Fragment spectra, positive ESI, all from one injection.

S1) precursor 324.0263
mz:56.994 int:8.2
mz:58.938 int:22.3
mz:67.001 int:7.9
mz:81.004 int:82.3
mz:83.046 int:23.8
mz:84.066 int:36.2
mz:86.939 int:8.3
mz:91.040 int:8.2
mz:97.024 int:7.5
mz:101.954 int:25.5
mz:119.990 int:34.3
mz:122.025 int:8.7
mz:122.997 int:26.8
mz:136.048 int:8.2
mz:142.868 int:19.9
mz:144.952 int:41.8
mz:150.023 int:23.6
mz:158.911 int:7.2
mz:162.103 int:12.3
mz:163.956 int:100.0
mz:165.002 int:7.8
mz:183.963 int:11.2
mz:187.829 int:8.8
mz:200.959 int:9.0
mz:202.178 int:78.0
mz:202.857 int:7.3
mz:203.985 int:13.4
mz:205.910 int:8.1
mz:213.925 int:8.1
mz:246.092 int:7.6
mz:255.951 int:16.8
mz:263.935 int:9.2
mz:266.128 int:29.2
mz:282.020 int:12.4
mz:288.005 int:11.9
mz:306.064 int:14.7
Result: Losses from the precursor: 2 H2O to 288.005. No confident formula. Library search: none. tR 8.6 min.

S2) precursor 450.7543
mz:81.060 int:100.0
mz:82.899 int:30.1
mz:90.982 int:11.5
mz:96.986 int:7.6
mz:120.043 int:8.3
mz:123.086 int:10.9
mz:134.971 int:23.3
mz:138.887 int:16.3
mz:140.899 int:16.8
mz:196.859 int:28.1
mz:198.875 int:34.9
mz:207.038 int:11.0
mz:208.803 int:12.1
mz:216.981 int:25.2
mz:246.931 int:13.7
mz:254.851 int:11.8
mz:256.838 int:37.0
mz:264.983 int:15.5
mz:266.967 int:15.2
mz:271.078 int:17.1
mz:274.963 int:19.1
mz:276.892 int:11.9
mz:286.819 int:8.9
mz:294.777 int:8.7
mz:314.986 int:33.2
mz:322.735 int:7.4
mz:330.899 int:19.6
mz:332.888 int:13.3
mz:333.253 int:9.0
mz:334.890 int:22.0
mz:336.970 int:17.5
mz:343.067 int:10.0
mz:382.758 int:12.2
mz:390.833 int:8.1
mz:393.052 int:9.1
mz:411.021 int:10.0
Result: Reads as inorganic or metal-containing ion. (p = 0.65). tR 8.6 min.

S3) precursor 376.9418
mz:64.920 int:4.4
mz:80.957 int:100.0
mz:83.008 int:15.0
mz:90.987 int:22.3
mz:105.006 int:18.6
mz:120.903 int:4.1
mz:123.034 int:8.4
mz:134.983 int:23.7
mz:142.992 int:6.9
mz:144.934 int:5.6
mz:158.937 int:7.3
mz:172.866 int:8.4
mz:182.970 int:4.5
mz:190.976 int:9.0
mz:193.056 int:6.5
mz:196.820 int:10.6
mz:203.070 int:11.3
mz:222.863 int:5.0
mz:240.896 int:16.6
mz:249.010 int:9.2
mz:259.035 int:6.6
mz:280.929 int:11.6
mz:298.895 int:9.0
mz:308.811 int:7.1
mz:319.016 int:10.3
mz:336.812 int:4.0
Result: Reads as inorganic or metal-containing ion. (p = 0.65). tR 8.6 min.

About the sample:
Source: Homo sapiens
Instrument: Orbitrap Eclipse
This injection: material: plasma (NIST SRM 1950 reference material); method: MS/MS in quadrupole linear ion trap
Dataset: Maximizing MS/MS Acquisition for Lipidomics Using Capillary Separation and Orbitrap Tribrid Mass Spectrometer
Keywords: lipidomics, nanoLC, tribrid instrument
Accession: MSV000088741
